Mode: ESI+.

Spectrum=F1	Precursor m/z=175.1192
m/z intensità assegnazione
97.081 4.03
98.070 9.86
106.045 4.15
107.052 4.82
112.087 5.89 C5H10N3+ (loss of CH5NO2)
114.090 7.12
115.043 3.92
116.072 33.79
118.091 15.03
122.079 4.32
126.067 100.00 C5H8N3O+ (loss of CH7NO)
127.059 5.44
127.072 4.65
130.099 53.52 C5H12N3O+ (loss of CH3NO)
134.087 4.43
144.084 4.60
158.092 5.94 C6H12N3O2+ (loss of NH3)
175.116 8.58
//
[M+H]+ of C6H14N4O2; a weak lead is Arginine, NC(N)=NCCCC(N)C(=O)O or something close to it. Retention 0.3 min.
Ranked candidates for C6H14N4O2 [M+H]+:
Arginine, NC(N)=NCCCC(N)C(=O)O (0.34)
none of these (0.66)

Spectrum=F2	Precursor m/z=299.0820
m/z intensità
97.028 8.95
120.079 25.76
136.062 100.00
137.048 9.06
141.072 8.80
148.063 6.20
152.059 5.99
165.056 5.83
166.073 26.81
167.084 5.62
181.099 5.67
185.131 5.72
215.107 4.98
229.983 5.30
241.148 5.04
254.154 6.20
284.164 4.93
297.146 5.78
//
Candidate ion formulas, none certain: C16H12FN2O3+ (score 0.10, explains 66%). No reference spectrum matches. Retention 0.5 min.

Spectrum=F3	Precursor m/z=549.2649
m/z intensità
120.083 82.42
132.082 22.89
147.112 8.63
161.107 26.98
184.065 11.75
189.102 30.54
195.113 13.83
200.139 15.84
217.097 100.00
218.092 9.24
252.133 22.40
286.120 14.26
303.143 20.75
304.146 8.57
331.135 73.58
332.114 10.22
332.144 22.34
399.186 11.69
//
Low-mass fragments fit 132.082 C9H10N+. No formula scored well. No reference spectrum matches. Retention 3.0 min.

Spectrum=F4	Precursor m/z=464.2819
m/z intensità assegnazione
126.023 42.53 C2H8NO3S+
133.104 12.89 C7H17S+
137.095 13.99 C9H13O+
145.108 11.61
159.115 10.89
161.134 16.85
185.132 11.61 C14H17+
189.164 16.48 C14H21+
201.164 58.98 C15H21+
208.062 26.22
215.180 100.00 C16H23+
216.182 24.57
229.160 16.78
243.180 13.81
262.107 18.43 C14H16NO4+
321.264 20.50
339.256 18.31
464.285 21.84 precursor
//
Tentative composition C26H42NO4S+. Likely class: Steroids and steroid derivatives. Retention 4.1 min.

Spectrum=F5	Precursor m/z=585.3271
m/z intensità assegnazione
101.062 5.08
141.017 7.93 C6H5O4+
159.119 3.93
187.150 5.80
213.164 13.67 C16H21+
229.156 4.26
235.170 4.69 C15H23O2+
247.174 4.95
254.204 16.53
255.209 33.74 C19H27+
256.217 8.43
337.184 4.36 C15H29O8+
337.251 17.70
338.256 7.57
355.262 100.00 C24H35O2+
356.265 40.16
357.265 3.80
373.250 6.65 C27H33O+
//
Likely Cholic acid glucuronide, CC(CCC(=O)O)C1CCC2C3C(O)CC4CC(OC5OC(C(=O)O)C(O)C(O)C5O)CCC4(C)C3CC(O)C12C or a close isomer (C30H48O11, [M+H]+). Retention 4.5 min.

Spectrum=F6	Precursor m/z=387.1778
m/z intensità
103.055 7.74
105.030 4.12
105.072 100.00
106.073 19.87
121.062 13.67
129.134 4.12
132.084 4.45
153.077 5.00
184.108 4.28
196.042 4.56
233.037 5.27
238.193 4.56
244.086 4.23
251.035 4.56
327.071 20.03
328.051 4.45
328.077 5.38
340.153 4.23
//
Tentative composition C22H27O6+. A better scan would help confirm this. Some main peaks are unassigned, so the spectrum may be mixed. Retention 5.0 min.

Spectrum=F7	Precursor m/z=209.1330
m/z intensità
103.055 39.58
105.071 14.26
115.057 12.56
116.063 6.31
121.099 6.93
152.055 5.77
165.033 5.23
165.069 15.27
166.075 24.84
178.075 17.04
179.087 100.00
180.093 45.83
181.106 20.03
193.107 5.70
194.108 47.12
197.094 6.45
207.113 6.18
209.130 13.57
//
Tentative composition C16H17+. This spectrum alone may not be enough to confirm it. Retention 5.5 min.

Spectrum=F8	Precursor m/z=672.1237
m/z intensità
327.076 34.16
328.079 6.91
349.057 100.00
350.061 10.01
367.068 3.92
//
Candidate ion formulas, none certain: C24H34NO17S2+ (score 0.14, explains 100%). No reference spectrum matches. Retention 6.0 min.

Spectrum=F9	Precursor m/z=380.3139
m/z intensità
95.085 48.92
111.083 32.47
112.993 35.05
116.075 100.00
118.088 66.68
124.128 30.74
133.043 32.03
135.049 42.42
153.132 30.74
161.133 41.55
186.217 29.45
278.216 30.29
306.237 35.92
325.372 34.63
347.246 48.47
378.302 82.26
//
Tentative composition C23H42NO3+. Retention 7.1 min.

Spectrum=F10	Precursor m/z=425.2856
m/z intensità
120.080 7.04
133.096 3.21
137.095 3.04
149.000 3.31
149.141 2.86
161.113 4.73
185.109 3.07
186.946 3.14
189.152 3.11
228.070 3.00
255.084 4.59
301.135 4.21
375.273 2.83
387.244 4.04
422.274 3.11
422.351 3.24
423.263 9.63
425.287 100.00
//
Low-mass fragments fit 149.141 C5H17N4O+, 133.096 C5H13N2O2+. No formula scored well. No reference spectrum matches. Retention 7.3 min.

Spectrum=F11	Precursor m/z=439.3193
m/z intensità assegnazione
109.102 4.68 C8H13+
149.130 9.17
195.118 5.40 C15H15+
195.138 9.78 C12H19O2+
213.122 7.61
285.174 4.23
297.143 4.45
297.184 44.87 C20H25O2+
298.187 12.10
325.240 4.19
327.202 4.87
353.245 100.00 C24H33O2+ (loss of C5H10O)
354.246 21.85
355.174 4.23
355.257 4.53
371.251 4.23
436.344 5.71
439.316 15.53
//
Tentative composition C29H43O3+. Retention 7.5 min.

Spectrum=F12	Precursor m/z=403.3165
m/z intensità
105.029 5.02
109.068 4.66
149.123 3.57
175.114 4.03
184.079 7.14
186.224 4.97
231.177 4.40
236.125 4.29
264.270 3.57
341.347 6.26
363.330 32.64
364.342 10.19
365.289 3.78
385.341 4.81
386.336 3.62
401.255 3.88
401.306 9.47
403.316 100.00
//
Tentative composition C24H44NaO3+. This ion alone may not settle the call. Retention 7.8 min.

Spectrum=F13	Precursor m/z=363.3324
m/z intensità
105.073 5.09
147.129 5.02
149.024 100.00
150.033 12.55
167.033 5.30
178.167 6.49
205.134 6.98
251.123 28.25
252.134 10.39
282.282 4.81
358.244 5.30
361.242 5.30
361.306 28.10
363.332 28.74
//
Composition C21H44N2NaO+; not identified further. This ion alone may not settle the call. Retention 7.8 min.

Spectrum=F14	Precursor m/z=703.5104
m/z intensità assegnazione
139.001 7.01
251.125 25.51 C12H20NaO4+
361.305 5.08 C22H42NaO2+
363.247 100.00 C20H36NaO4+
363.332 9.26
364.252 20.18
365.255 4.33
//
Composition C40H72NaO8+; not identified further. A better scan would help confirm this. Retention 7.8 min.

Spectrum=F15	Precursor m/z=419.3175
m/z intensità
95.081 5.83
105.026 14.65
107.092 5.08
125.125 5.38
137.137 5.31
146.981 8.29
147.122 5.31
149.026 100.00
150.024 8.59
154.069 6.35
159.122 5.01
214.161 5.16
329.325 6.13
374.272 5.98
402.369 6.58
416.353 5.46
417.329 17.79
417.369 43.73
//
Tentative composition C26H43O4+. A better scan would help confirm this. Some main peaks are unassigned, so the spectrum may be mixed. Retention 8.5 min.

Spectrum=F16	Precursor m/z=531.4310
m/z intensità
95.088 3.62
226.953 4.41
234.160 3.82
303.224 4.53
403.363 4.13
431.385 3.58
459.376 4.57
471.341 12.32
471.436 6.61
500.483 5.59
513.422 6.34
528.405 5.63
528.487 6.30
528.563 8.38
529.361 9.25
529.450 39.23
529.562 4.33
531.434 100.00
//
Neutral losses: H2O to 513.422. No formula scored well. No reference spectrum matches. Retention 8.9 min.

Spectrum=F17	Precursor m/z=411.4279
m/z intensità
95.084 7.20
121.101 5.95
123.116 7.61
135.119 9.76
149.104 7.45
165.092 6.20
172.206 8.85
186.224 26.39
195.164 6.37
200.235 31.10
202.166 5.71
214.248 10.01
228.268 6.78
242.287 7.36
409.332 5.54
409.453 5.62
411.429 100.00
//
Low-mass fragments fit 172.206 C11H26N+, 121.101 C9H13+. No formula scored well. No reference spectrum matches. Retention 8.9 min.

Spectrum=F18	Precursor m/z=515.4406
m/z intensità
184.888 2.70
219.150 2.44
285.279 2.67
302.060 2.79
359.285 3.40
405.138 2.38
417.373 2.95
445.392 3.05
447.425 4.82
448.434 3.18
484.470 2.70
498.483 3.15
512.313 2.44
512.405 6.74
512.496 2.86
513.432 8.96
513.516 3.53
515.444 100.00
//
Composition C32H60NaO3+; not identified further. This ion alone may not settle the call. Retention 9.1 min.

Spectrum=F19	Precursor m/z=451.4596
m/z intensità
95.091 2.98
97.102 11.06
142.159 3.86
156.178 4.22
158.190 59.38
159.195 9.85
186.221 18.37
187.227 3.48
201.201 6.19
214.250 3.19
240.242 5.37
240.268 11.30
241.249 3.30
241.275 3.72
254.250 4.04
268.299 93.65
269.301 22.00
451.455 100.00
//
Candidate ion formulas, none certain: C29H59N2O+ (score 0.59, explains 57%). The first would be C29H58N2O as [M+H]+. Under C29H59N2O+: fragments: 268.299 C18H38N+, 240.268 C16H34N+, 186.221 C12H28N+, 158.190 C10H24N+, 142.159 C9H20N+, 97.102 C7H13+. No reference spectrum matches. Retention 9.2 min.

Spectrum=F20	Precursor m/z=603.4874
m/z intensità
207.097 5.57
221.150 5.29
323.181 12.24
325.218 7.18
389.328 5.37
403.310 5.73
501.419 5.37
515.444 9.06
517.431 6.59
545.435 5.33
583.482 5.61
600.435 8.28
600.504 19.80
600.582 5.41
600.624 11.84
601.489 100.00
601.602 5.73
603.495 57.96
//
Tentative composition C36H68NaO5+. A better scan would help confirm this. Retention 9.2 min.

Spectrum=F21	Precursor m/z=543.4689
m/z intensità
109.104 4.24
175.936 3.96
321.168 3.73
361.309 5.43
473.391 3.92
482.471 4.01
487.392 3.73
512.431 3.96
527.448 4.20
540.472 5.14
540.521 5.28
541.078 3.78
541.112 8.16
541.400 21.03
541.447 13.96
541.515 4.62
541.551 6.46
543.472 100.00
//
Tentative composition C34H64NaO3+. This ion alone may not settle the call. Retention 9.5 min.

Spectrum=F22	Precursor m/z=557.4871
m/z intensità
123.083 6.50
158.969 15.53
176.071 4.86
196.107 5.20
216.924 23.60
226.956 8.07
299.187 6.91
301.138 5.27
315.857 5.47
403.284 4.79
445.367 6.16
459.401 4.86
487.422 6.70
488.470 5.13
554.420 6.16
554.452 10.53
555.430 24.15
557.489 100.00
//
Tentative composition C35H66NaO3+. This ion alone may not settle the call. Retention 9.7 min.

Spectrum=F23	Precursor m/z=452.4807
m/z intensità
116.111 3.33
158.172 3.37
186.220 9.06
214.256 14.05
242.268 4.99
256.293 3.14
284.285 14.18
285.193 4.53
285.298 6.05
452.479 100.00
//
Tentative composition C30H62NO+. A better scan would help confirm this. Retention 10.1 min.

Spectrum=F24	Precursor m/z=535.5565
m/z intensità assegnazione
97.106 3.47
111.108 4.40
158.960 4.86
183.118 3.05
242.247 11.96 C15H32NO+
242.283 68.51 C16H36N+
243.286 11.46
268.298 100.00 C18H38N+
269.297 13.34 C17H37N2+
284.280 3.24
285.286 6.56
297.244 3.16
535.557 74.90 precursor
//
C35H71N2O+; most likely C35H70N2O as [M+H]+. No structure assigned. Retention 10.9 min.
Ranked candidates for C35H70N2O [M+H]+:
CCCCCCCCC=CCCCCCCCCNC(=O)NCCCCCCCCCCCCCCCC (in silico) (0.20)
none of these (0.80)

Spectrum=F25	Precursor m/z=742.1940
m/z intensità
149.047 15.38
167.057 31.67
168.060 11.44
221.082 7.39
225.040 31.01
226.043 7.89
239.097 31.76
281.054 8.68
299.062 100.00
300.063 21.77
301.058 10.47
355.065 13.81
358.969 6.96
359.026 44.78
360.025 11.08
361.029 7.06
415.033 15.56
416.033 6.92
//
Likely siloxane background ion. Retention 11.0 min.

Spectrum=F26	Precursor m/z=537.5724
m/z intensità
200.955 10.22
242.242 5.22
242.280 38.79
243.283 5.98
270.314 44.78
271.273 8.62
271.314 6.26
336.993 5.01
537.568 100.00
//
[M+H]+ of C35H72N2O; a weak lead is 1-hexadecyl-3-octadecylurea, CCCCCCCCCCCCCCCCCCNC(=O)NCCCCCCCCCCCCCCCC or something close to it. Retention 12.0 min.

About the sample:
Source given for the study: animalia
Instrument: maXis
Preparation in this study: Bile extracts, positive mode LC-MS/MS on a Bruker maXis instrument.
Method: positive mode LC-MS/MS, maXis
Material: bile
Data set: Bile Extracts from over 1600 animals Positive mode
